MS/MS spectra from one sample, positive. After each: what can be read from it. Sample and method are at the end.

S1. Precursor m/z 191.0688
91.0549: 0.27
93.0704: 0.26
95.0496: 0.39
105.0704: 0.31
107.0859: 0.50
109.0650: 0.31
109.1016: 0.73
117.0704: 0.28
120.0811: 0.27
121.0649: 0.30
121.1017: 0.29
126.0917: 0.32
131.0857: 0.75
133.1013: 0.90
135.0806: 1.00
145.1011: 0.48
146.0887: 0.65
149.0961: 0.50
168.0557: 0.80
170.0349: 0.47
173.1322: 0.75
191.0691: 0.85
Small ions: 135.0806 C9H11O+, 131.0857 C10H11+, 121.0649 C8H9O+, 117.0704 C9H9+, 109.0650 C7H9O+, 107.0859 C8H11+, 105.0704 C8H9+, 95.0496 C6H7O+, 93.0704 C7H9+, 91.0549 C7H7+. Commonly read as 91.0549 (benzyl or tropylium), though other structures fit. RT 526 s.

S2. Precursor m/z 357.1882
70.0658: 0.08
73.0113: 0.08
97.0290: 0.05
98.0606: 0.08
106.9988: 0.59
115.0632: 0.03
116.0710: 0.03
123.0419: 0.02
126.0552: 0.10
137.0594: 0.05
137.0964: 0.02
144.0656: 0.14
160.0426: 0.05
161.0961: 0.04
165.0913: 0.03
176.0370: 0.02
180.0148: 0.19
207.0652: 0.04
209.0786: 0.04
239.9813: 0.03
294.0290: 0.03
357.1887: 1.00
Small ions: 161.0961 C11H13O+, 144.0656 C6H10NO3+, 126.0552 C6H8NO2+, 98.0606 C5H8NO+, 97.0290 C5H5O2+. RT 532 s.

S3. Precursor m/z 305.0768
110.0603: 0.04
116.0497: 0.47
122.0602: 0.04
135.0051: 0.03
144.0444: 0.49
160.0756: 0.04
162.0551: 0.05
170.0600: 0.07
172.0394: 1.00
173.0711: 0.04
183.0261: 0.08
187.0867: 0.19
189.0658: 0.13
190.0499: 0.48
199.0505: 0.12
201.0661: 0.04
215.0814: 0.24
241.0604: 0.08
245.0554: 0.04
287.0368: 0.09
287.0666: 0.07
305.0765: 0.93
[M+H]+ of C14H12N2O6; a weak lead is 2-(2-oxo-1,2-dihydroquinoline-4-carboxamido)succinic acid, O=C(O)CC(NC(=O)c1cc(O)nc2ccccc12)C(=O)O or something close to it. Class: Carboxylic acids and derivatives. RT 533 s.
Chance of each structure for C14H12N2O6 [M+H]+: 2-(2-oxo-1,2-dihydroquinoline-4-carboxamido)succinic acid, O=C(O)CC(NC(=O)c1cc(O)nc2ccccc12)C(=O)O 0.30; not listed 0.70
Annotated peaks: 116.0497: C8H6N+; 122.0602: C7H8NO+; 144.0444: C9H6NO+; 160.0756: C10H10NO+; 162.0551: C9H8NO2+; 170.0600: C11H8NO+; 172.0394: C10H6NO2+; 187.0867: C11H11N2O+; 189.0658: C10H9N2O2+; 190.0499: C10H8NO3+; 199.0505: C11H7N2O2+; 215.0814: C12H11N2O2+ loss of C2H2O4; 245.0554: C12H9N2O4+ loss of C2H4O2; 287.0666: C14H11N2O5+ loss of H2O; 305.0765: precursor

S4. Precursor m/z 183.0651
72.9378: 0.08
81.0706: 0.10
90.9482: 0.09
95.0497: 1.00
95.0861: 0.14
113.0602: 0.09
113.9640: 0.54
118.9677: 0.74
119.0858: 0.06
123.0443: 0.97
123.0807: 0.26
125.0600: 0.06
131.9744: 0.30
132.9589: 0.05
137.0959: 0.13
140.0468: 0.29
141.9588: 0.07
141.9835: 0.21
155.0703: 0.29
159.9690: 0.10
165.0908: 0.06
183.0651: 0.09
[M+H]+ of C9H10O4; a weak lead is Syringaldehyde, COc1cc(C=O)cc(OC)c1O or something close to it. Class: Phenols. RT 537 s.
Chance of each structure for C9H10O4 [M+H]+: Syringaldehyde, COc1cc(C=O)cc(OC)c1O 0.18; not listed 0.82
Annotated peaks: 81.0706: C6H9+; 95.0497: C6H7O+ loss of C3H4O3; 95.0861: C7H11+ loss of C2O4; 113.0602: C6H9O2+ loss of C3H2O2; 123.0443: C7H7O2+ loss of C2H4O2; 125.0600: C7H9O2+ loss of C2H2O2; 140.0468: C7H8O3+•; 155.0703: C8H11O3+ loss of CO; 183.0651: precursor

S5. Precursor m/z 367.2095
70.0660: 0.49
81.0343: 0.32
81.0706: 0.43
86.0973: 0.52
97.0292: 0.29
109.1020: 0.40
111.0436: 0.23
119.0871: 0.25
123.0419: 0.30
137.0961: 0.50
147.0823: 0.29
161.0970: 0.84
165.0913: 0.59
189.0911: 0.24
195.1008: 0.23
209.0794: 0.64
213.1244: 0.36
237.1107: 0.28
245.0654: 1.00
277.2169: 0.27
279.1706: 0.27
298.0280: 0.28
Small ions: 137.0961 C9H13O+, 109.1020 C8H13+, 81.0706 C6H9+. RT 538 s.

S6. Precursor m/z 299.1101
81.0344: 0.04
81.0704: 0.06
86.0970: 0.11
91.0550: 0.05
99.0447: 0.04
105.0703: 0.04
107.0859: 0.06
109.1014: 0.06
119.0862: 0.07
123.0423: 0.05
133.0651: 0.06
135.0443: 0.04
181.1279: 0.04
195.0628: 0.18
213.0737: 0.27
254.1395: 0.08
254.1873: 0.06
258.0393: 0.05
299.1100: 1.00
Small ions: 119.0862 C9H11+, 109.1014 C8H13+, 107.0859 C8H11+, 105.0703 C8H9+, 99.0447 C5H7O2+, 91.0550 C7H7+, 86.0970 C5H12N+, 81.0704 C6H9+. Commonly read as 91.0550 (benzyl or tropylium), 86.0970 (leucine or isoleucine immonium), though other structures fit. RT 538 s.

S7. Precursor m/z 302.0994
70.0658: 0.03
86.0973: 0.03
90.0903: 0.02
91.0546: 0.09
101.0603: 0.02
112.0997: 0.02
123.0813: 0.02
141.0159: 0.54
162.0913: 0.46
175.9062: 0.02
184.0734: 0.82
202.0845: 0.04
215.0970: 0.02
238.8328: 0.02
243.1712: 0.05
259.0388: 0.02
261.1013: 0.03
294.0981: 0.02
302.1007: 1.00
Small ions: 162.0913 C10H12NO+, 91.0546 C7H7+. RT 540 s.

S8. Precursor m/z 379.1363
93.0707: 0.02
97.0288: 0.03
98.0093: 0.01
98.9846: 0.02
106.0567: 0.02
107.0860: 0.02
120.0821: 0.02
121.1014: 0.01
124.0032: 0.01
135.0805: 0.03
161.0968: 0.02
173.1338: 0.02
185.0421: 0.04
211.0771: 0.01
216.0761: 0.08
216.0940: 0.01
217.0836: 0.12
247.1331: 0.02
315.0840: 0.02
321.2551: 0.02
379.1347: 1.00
Neutral losses: C6H10O5 to 217.0836. Small ions: 135.0805 C9H11O+, 121.1014 C9H13+, 107.0860 C8H11+, 97.0288 C5H5O2+. RT 540 s.

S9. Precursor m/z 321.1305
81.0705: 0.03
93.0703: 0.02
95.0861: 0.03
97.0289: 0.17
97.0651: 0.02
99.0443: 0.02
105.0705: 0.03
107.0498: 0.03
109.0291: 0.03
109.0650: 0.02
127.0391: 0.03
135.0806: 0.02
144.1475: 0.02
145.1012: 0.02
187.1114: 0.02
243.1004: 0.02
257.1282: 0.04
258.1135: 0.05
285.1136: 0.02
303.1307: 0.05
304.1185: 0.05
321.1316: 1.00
Best ion formula, uncertain: C15H22NaO6+. RT 541 s.
Annotated peaks: 81.0705: C6H9+; 93.0703: C7H9+; 95.0861: C7H11+; 97.0289: C5H5O2+; 97.0651: C6H9O+; 99.0443: C5H7O2+; 105.0705: C8H9+; 107.0498: C7H7O+; 109.0291: C6H5O2+; 109.0650: C7H9O+; 127.0391: C6H7O3+; 135.0806: C9H11O+; 145.1012: C11H13+; 187.1114: C13H15O+; 243.1004: C13H16NaO3+ loss of C2H6O3; 321.1316: precursor

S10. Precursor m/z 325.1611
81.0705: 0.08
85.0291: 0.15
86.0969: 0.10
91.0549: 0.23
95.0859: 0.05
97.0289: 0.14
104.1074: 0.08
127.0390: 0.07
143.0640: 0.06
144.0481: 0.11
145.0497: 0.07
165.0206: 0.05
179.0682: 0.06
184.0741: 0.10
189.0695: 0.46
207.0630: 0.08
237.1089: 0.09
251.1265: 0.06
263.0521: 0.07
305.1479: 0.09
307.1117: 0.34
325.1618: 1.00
Small ions: 145.0497 C6H9O4+, 127.0390 C6H7O3+, 104.1074 C5H14NO+, 97.0289 C5H5O2+, 95.0859 C7H11+, 91.0549 C7H7+, 86.0969 C5H12N+, 85.0291 C4H5O2+, 81.0705 C6H9+. Commonly read as 104.1074 (choline), 91.0549 (benzyl or tropylium), though other structures fit. RT 541 s.

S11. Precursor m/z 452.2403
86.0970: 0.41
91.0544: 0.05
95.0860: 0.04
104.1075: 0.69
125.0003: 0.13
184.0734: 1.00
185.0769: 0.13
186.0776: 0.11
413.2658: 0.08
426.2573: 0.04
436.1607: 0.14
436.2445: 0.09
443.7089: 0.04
Likely formula C20H38NO8P ([M+H]+, ion C20H39NO8P+). Class: Glycerophospholipids. RT 542 s.
Annotated peaks: 86.0970: C5H12N+; 91.0544: C7H7+; 95.0860: C7H11+; 104.1075: C5H14NO+; 125.0003: C2H6O4P+; 184.0734: C5H15NO4P+

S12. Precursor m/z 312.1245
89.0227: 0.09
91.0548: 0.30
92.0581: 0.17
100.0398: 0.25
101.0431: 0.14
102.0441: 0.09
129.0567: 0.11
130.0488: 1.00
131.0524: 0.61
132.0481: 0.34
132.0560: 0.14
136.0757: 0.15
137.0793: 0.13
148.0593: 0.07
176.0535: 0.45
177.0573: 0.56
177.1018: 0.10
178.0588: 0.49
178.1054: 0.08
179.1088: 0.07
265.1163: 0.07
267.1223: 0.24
Small ions: 136.0757 C8H10NO+, 100.0398 C4H6NO2+, 91.0548 C7H7+. Commonly read as 91.0548 (benzyl or tropylium), though other structures fit. RT 543 s.

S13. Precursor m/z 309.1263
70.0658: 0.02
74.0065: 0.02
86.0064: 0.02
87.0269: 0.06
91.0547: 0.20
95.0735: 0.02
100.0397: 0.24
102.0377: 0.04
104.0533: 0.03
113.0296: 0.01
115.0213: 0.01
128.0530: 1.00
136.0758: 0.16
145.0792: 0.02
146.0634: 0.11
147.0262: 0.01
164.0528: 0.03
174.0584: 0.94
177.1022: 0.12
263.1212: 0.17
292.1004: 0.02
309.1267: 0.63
[M+H]+ of C15H20N2O3S, probably benzylpenilloic acid, CC1(C)SC(CNC(=O)Cc2ccccc2)NC1C(=O)O. Class: Carboxylic acids and derivatives. RT 543 s.
Chance of each structure for C15H20N2O3S [M+H]+: benzylpenilloic acid, CC1(C)SC(CNC(=O)Cc2ccccc2)NC1C(=O)O 0.79; not listed 0.21
Annotated peaks: 87.0269: C4H7S+; 91.0547: C7H7+ benzyl/tropylium; 100.0397: C4H6NO2+; 102.0377: C4H8NS+; 128.0530: C6H10NS+; 136.0758: C8H10NO+ (piece *NC(=O)Cc1ccccc1); 146.0634: C6H12NOS+; 174.0584: C7H12NO2S+ (piece *CC1NC(C(=O)O)C(C)(C)S1); 177.1022: C10H13N2O+; 263.1212: C14H19N2OS+ loss of CH2O2; 309.1267: precursor

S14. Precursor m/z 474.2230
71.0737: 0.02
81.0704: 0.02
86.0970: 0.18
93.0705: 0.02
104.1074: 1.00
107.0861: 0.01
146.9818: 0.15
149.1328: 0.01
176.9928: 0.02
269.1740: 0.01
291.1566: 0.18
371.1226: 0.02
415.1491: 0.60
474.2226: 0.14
A weak lead: LPC 12:2;O, C20H38NO8P, [M+Na]+. RT 547 s.
Annotated peaks: 86.0970: C5H12N+; 104.1074: C5H14NO+; 146.9818: C2H5NaO4P+; 291.1566: C15H24NaO4+; 474.2226: precursor

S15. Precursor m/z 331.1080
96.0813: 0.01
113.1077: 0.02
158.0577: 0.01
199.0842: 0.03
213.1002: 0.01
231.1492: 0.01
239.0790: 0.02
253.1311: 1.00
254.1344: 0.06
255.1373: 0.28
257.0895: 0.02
[M+Na]+ of C15H20N2O3S; best candidate, uncertain: benzylpenilloic acid, CC1(C)SC(CNC(=O)Cc2ccccc2)NC1C(=O)O. Another ion of the same compound would help confirm this. RT 548 s.
Annotated peaks: 253.1311: C14H18N2NaO+ loss of CH2O2S

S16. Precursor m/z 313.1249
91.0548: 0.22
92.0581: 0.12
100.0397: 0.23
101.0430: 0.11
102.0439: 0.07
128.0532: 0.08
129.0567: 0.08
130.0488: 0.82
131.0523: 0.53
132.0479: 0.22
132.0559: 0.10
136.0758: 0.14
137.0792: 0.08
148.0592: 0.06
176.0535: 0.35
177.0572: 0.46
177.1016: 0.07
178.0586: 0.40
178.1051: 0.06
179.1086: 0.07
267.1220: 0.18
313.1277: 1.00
Small ions: 100.0397 C4H6NO2+, 91.0548 C7H7+. Commonly read as 91.0548 (benzyl or tropylium), though other structures fit. RT 549 s.

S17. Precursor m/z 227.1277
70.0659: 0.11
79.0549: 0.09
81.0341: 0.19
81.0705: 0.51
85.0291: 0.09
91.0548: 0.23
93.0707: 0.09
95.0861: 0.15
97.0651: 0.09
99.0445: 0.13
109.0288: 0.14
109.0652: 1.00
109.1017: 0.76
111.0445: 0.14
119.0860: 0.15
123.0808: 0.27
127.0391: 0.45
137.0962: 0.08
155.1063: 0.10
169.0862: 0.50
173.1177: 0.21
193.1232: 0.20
Neutral losses: C5H8O4 to 95.0861, C6H10O4 to 81.0705. Small ions: 173.1177 C9H17O3+, 137.0962 C9H13O+, 127.0391 C6H7O3+, 123.0808 C8H11O+, 119.0860 C9H11+, 111.0445 C6H7O2+, 109.1017 C8H13+, 109.0652 C7H9O+, 109.0288 C6H5O2+, 99.0445 C5H7O2+, 97.0651 C6H9O+, 95.0861 C7H11+, 91.0548 C7H7+, 85.0291 C4H5O2+, 81.0705 C6H9+, 81.0341 C5H5O+, 79.0549 C6H7+. Commonly read as 91.0548 (benzyl or tropylium), though other structures fit. RT 557 s.

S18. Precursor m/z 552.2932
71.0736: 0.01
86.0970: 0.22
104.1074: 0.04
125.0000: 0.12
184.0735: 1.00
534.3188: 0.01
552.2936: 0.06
Formula candidates: C25H47NO10P+ (95% of fragment height); C30H43NNaO7+ (95% of fragment height). Small ions: 86.0970 C5H12N+. RT 558 s.

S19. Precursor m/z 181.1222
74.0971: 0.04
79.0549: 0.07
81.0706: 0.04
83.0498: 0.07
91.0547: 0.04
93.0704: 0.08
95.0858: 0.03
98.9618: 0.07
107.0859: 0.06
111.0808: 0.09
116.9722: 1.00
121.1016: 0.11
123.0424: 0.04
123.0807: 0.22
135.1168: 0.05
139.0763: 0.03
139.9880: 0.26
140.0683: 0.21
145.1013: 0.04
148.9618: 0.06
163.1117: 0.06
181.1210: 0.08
Likely formula C11H16O2 ([M+H]+, ion C11H17O2+). Much of the strong signal is not assigned to this ion. RT 558 s.

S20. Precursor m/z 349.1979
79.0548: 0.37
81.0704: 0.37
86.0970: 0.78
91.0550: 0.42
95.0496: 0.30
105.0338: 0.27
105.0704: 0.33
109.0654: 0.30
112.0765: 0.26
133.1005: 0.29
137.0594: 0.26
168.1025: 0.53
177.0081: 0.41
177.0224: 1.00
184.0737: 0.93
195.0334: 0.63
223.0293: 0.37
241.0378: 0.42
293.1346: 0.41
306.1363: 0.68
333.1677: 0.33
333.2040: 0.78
Small ions: 168.1025 C9H14NO2+, 112.0765 C6H10NO+, 109.0654 C7H9O+, 105.0704 C8H9+, 95.0496 C6H7O+, 86.0970 C5H12N+, 81.0704 C6H9+, 79.0548 C6H7+. RT 560 s.

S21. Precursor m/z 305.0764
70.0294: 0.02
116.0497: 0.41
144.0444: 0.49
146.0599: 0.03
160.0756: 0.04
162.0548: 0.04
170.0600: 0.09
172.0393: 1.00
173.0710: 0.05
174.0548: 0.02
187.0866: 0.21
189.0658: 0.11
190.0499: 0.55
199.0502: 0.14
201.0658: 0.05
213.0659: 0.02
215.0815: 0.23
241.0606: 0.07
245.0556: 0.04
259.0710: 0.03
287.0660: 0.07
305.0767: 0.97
[M+H]+ of C14H12N2O6; a weak lead is 2-(2-oxo-1,2-dihydroquinoline-4-carboxamido)succinic acid, O=C(O)CC(NC(=O)c1cc(O)nc2ccccc12)C(=O)O or something close to it. Class: Carboxylic acids and derivatives. RT 564 s.
Chance of each structure for C14H12N2O6 [M+H]+: 2-(2-oxo-1,2-dihydroquinoline-4-carboxamido)succinic acid, O=C(O)CC(NC(=O)c1cc(O)nc2ccccc12)C(=O)O 0.30; not listed 0.70
Annotated peaks: 116.0497: C8H6N+; 144.0444: C9H6NO+; 170.0600: C11H8NO+; 172.0393: C10H6NO2+; 173.0710: C10H9N2O+; 187.0866: C11H11N2O+; 189.0658: C10H9N2O2+; 190.0499: C10H8NO3+; 199.0502: C11H7N2O2+; 201.0658: C11H9N2O2+; 215.0815: C12H11N2O2+ loss of C2H2O4; 241.0606: C13H9N2O3+ loss of CH2O2 + H2O; 305.0767: precursor

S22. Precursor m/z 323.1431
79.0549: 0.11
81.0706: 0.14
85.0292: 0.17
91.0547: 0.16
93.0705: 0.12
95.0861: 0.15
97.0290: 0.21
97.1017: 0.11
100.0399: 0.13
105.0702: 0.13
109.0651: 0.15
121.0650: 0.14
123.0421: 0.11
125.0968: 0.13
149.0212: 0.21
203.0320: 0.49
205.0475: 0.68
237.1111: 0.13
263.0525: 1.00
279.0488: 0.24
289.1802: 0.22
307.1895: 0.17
Small ions: 125.0968 C8H13O+, 121.0650 C8H9O+, 109.0651 C7H9O+, 105.0702 C8H9+, 100.0399 C4H6NO2+, 97.1017 C7H13+, 97.0290 C5H5O2+, 95.0861 C7H11+, 93.0705 C7H9+, 91.0547 C7H7+, 81.0706 C6H9+, 79.0549 C6H7+. Commonly read as 91.0547 (benzyl or tropylium), though other structures fit. RT 567 s.

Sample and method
Study organism: Streptomyces
Instrument: Q Exactive
Data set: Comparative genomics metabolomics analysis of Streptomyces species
Keywords: Clavulanic acid, Streptomyces, Microbial metabolomics
Accession: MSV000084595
